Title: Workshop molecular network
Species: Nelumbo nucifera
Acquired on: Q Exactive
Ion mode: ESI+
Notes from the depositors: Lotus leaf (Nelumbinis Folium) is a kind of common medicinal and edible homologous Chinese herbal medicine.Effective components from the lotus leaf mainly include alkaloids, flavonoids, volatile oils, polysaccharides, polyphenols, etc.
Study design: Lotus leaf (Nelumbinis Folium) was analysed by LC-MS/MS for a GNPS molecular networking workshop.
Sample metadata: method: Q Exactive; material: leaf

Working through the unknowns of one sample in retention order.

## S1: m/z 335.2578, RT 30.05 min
{"msms": [[67.055, 28, "C5H7+"], [81.070, 40, "C6H9+"], [88.022, 100], [93.070, 15, "C7H9+"], [95.086, 45, "C7H11+"], [107.086, 17, "C8H11+"], [109.101, 27, "C8H13+"], [121.101, 20, "C9H13+"], [135.117, 19, "C10H15+"], [335.257, 22, "C21H35O3+ (precursor)"]]}
Composition C21H35O3+; not identified further. Estimated probability 1.00.

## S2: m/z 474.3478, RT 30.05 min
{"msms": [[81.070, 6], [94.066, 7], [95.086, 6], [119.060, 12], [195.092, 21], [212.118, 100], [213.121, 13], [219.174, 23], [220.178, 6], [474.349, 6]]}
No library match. Formula candidates: C31H44N3O+ 0.30. Fragments with one fitting formula: 119.060 C7H7N2+, 95.086 C7H11+, 94.066 C6H8N+, 81.070 C6H9+.

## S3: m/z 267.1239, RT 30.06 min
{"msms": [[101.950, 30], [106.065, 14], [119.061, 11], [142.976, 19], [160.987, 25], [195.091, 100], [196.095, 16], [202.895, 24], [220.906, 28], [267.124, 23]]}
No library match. Formula: undetermined. Fragments with one fitting formula: 119.061 C7H7N2+, 106.065 C7H8N+.

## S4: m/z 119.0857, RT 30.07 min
{"msms": [[53.039, 35, "C4H5+ (loss of C5H6)"], [58.066, 17], [59.074, 14], [72.045, 32], [72.081, 9], [76.933, 10], [91.055, 100, "C7H7+ (loss of C2H4)"], [95.049, 20], [100.112, 13], [119.085, 45, "C9H11+ (precursor)"]]}
Tentative composition C9H11+. May be an in-source fragment. Estimated probability 0.88.

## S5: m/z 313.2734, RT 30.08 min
{"msms": [[57.071, 100, "C4H9+"], [71.086, 80, "C5H11+"], [81.070, 34, "C6H9+"], [83.086, 32, "C6H11+"], [84.960, 35], [85.102, 55, "C6H13+"], [95.086, 47, "C7H11+"], [109.101, 27, "C8H13+"], [267.929, 42], [313.274, 40, "C19H37O3+ (precursor)"]]}
Probably MG 16:0, C19H38O4, as [M+H-H2O]+. Estimated probability 0.85.

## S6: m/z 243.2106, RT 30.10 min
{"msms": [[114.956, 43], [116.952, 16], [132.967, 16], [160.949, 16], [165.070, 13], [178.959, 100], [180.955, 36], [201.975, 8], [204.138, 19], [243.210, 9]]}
Composition C18H27+; not identified further. This ion alone may not settle the call. Much of the strong signal is not assigned to this ion.

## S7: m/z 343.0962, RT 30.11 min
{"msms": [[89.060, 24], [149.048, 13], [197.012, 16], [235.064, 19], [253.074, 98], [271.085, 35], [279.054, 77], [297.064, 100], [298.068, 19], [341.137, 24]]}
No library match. Formula: undetermined. Fragments with one fitting formula: 89.060 C4H9O2+. Commonly read as 89.060 (polyethylene glycol unit), though other structures fit.

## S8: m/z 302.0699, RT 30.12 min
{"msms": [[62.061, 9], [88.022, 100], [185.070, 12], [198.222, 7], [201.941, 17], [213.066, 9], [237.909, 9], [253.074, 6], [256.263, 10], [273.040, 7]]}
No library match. Formula: undetermined.

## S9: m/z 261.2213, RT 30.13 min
{"msms": [[81.070, 32, "C6H9+ (loss of C12H20O)"], [93.070, 37, "C7H9+ (loss of C11H20O)"], [95.086, 34, "C7H11+ (loss of C11H18O)"], [107.086, 36, "C8H11+ (loss of C10H18O)"], [121.101, 46, "C9H13+ (loss of C9H16O)"], [135.117, 33, "C10H15+ (loss of C8H14O)"], [149.132, 28, "C11H17+ (loss of C7H12O)"], [196.974, 30], [204.138, 100], [261.221, 44, "C18H29O+ (precursor)"]]}
Composition C18H29O+; not identified further. Estimated probability 1.00.

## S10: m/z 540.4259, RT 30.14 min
{"msms": [[81.070, 10, "C6H9+"], [89.060, 8], [102.092, 17, "C5H12NO+"], [123.117, 42, "C9H15+"], [133.086, 6], [219.174, 9, "C15H23O+"], [283.262, 34, "C18H35O2+"], [284.266, 7], [340.321, 100, "C21H42NO2+"], [341.324, 25]]}
C31H58NO6+; most likely C31H57NO6 as [M+H]+. No structure assigned. Class: Fatty Acyls. Estimated probability 0.79.
Candidates for C31H57NO6 [M+H]+, with the chance of each: CCCCCCCCCCCCCCCC(=O)OCCN1C(C)(C)CC(OC(=O)CCC(=O)O)CC1(C)C (in silico) (0.23); something else (0.77)

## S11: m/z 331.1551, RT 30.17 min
{"msms": [[57.071, 14, "C4H9+"], [71.086, 12, "C5H11+"], [94.065, 25, "C6H8N+"], [95.086, 11, "C7H11+"], [98.984, 71], [119.060, 32, "C7H7N2+"], [195.091, 16, "C13H11N2+ (loss of C7H8N2O)"], [212.118, 100, "C13H14N3+ (loss of C7H5NO)"], [213.122, 14], [238.097, 15]]}
Tentative composition C20H19N4O+. Class: Benzene and substituted derivatives. Estimated probability 0.69.
Candidates for C20H18N4O [M+H]+, with the chance of each: 1-(N,N'-diphenylcarbamimidoyl)-3-phenylurea, O=C(NC(=Nc1ccccc1)Nc1ccccc1)Nc1ccccc1 (0.34); something else (0.66)

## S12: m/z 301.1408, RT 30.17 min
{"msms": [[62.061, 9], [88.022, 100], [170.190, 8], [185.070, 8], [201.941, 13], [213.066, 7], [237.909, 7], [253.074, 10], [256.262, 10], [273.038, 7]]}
Tentative composition C16H22NaO4+. The call may need more than this one scan. Much of the strong signal is not assigned to this ion.

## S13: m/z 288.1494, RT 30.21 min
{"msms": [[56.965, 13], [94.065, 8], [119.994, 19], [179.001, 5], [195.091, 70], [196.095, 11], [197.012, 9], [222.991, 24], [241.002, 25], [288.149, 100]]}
Tentatively Triphenylguanidine, c1ccc(N=C(Nc2ccccc2)Nc2ccccc2)cc1 or a related isomer (C19H17N3, [M+H]+).

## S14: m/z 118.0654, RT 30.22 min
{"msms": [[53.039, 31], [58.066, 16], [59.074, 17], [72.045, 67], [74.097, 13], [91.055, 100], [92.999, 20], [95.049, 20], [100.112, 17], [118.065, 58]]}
Composition C8H8N+; not identified further.

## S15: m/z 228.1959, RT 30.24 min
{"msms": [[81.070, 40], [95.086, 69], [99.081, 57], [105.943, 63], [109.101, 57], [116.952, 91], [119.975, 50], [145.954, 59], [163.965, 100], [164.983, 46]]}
Tentative composition C13H26NO2+.
